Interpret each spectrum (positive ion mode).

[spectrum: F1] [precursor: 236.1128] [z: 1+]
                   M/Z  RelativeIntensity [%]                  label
               107.049                     11               C7H7O+
               117.054                      2
               130.050                     16
               159.065                    100 C7H11O4+ (loss of C2H7NO2)
ID: [M+NH4]+ of C9H14O6, probably triacetin, CC(=O)OCC(COC(C)=O)OC(C)=O. Estimated probability 0.88. RT = 0.6 min.
Ranked candidates for C9H14O6 [M+NH4]+: triacetin, CC(=O)OCC(COC(C)=O)OC(C)=O 0.88 | 1,1-diacetyloxypropan-2-yl acetate, CC(=O)OC(C)C(OC(C)=O)OC(C)=O 0.04 | something else 0.08

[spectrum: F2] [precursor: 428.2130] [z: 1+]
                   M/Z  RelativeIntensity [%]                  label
                83.948                      1
                85.029                     14              C4H5O2+
                86.097                      6
                89.060                     17              C4H9O2+
                97.028                     17              C5H5O2+
               115.039                      7              C5H7O3+
               127.039                     11              C6H7O3+
               132.102                      8
               133.050                      9              C5H9O4+
               136.062                     14
               145.049                     17              C6H9O4+
               155.071                      3             C8H11O3+
               163.059                      2
               167.071                     27             C9H11O3+
               169.085                      2             C9H13O3+
               178.108                      3            C7H16NO4+
               185.081                      9             C9H13O4+
               197.081                     19            C10H13O4+
               215.091                      2            C10H15O5+
               230.937                      2
               245.218                      2
               259.082                      7
               295.103                      3            C11H19O9+
               296.171                      2           C12H26NO7+
               428.213                    100 C17H34NO11+ precursor
ID: Tentative composition C17H34NO11+. The call may need more than this one scan. Estimated probability 0.79. RT = 0.5 min

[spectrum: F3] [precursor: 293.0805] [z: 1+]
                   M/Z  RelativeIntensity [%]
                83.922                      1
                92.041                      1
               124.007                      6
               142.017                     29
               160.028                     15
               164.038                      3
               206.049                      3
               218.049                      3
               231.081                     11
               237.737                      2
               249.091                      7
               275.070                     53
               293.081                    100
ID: Reads as calcium adduct ion (CaC12H17N2O4+). Estimated probability 0.71. RT = 1.1 min

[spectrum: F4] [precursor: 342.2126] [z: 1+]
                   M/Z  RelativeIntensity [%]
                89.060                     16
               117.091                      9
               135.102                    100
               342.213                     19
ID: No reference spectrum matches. Formula candidates: C14H32NO8+ 0.78. Top candidate: [M+NH4]+ of C14H28O8. Assuming C14H32NO8+: main product ions: 135.102 C6H15O3+, 117.091 C6H13O2+, 89.060 C4H9O2+. RT = 0.8 min

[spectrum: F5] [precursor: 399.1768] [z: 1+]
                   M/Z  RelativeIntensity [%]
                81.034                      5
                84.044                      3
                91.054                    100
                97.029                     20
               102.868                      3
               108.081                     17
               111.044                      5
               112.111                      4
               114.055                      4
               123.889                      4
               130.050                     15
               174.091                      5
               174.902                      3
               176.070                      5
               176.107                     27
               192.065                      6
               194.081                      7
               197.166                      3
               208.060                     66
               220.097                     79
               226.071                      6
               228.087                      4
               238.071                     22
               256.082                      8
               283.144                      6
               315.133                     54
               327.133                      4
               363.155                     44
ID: Likely metal adduct ion. Estimated probability 0.61. RT = 1.1 min

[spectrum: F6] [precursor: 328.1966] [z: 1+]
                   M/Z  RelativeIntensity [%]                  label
                89.060                     14              C4H9O2+
               103.076                     20             C5H11O2+
               113.053                      3
               113.060                     15              C6H9O2+
               117.055                      3
               120.081                      5
               121.121                      3
               132.081                      4
               135.102                    100             C6H15O3+
               166.086                      5            C9H12NO2+
               236.217                      3
               264.123                      6
               292.119                     14
               302.836                      3
               310.129                     20
               328.197                      5 C13H30NO8+ precursor
ID: Tentative composition C13H30NO8+. The call may need more than this one scan. Estimated probability 0.62. RT = 0.6 min.
Ranked candidates for C13H26O8 [M+NH4]+: COC(=O)COCCOCCOCCOCCOCCO 0.13 | something else 0.87

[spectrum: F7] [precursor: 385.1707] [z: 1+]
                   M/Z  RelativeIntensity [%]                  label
                81.034                      4               C5H5O+
                85.029                    100              C4H5O2+
                87.044                      4
                91.039                      4              C3H7O3+
                97.028                     44              C5H5O2+
                99.044                      4              C5H7O2+
               101.060                      4              C5H9O2+
               103.039                      3
               107.049                      2
               109.029                     10              C6H5O2+
               115.039                     25              C5H7O3+
               127.039                     39              C6H7O3+
               133.050                     31              C5H9O4+
               145.050                     53              C6H9O4+
               163.060                     11             C6H11O5+
               169.086                     11             C9H13O3+
               187.097                      4             C9H15O4+
               223.060                      2
               241.072                      3
               253.128                      6            C10H21O7+
ID: Ion C15H29O11+, likely [M+H]+ of C15H28O11; structure open. Estimated probability 0.73. RT = 0.5 min

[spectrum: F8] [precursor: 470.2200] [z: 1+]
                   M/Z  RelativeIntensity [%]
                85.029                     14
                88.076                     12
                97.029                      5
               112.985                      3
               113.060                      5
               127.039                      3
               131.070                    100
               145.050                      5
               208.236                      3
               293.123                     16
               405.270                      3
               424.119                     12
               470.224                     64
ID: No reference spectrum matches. Formula: undetermined. Fragments with one fitting formula: 131.070 C6H11O3+, 113.060 C6H9O2+, 88.076 C4H10NO+, 85.029 C4H5O2+. RT = 0.6 min

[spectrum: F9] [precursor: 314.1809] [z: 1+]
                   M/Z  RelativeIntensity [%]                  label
                85.028                     13              C4H5O2+
                89.060                     19              C4H9O2+
                97.028                      6              C5H5O2+
                99.044                      9              C5H7O2+
               111.055                      7
               117.055                      8              C5H9O3+
               117.091                     47             C6H13O2+
               127.039                      9              C6H7O3+
               135.066                      3
               135.102                    100             C6H15O3+
               145.049                      3
               171.113                      3
               172.061                     10            C7H10NO4+
               213.123                      3
ID: Tentative composition C12H28NO8+. Estimated probability 0.60. RT = 0.6 min

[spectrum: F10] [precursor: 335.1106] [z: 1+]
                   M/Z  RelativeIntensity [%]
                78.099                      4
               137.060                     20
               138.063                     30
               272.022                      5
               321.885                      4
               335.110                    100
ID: Tentative composition C12H24KO8+. Another ion of the same compound would help confirm this. RT = 0.6 min

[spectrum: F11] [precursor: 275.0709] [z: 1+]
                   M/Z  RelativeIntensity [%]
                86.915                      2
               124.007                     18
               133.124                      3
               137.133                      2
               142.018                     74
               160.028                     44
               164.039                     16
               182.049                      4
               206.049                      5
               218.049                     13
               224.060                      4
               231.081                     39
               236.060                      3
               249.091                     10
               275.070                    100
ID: Reads as calcium adduct ion (CaC12H15N2O3+). Estimated probability 0.83. RT = 1.2 min

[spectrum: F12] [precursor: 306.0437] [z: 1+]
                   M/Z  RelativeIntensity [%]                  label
                88.021                      4              C3H6NS+
               101.975                      2
               107.049                      5               C7H7O+
               108.052                      2
               143.991                     13           C3H7NNaS2+
               144.102                      5            C7H14NO2+
               158.997                      2
               185.042                     92
               202.797                      2
               306.044                    100 C9H17NNaO5S2+ precursor
ID: [M+Na]+ of C9H17NO5S2, probably CN(C)C(=S)SC1OC(CO)C(O)C(O)C1O. Estimated probability 0.74. RT = 0.6 min.
Ranked candidates for C9H17NO5S2 [M+Na]+: CN(C)C(=S)SC1OC(CO)C(O)C(O)C1O 0.74 | something else 0.26

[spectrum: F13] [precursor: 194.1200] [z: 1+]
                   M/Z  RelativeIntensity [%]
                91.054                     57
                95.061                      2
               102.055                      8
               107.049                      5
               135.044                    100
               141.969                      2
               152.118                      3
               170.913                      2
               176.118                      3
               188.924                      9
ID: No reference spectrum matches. Formula: undetermined. RT = 0.6 min

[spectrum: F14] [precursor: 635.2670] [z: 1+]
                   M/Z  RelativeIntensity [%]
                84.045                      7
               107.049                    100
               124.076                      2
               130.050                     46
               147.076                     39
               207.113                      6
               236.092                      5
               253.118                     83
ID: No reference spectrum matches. Formula candidates: C27H43N2O15+ 0.14. Fragments with one fitting formula: 147.076 C5H11N2O3+, 130.050 C5H8NO3+, 107.049 C7H7O+, 84.045 C4H6NO+. RT = 0.5 min

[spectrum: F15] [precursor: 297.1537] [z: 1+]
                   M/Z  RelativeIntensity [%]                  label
                85.029                      3
                89.060                     34              C4H9O2+
               106.052                      2
               117.091                     12             C6H13O2+
               135.102                    100             C6H15O3+
               165.108                      2
               232.928                     13
               233.195                      2
ID: Tentative composition C12H25O8+. Estimated probability 0.63. RT = 0.6 min

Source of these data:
Organism or sample type: Cucumis melo
Mass spectrometer: Q Exactive
Time: 5 days
Material: root, end section
Title: bacterized roots
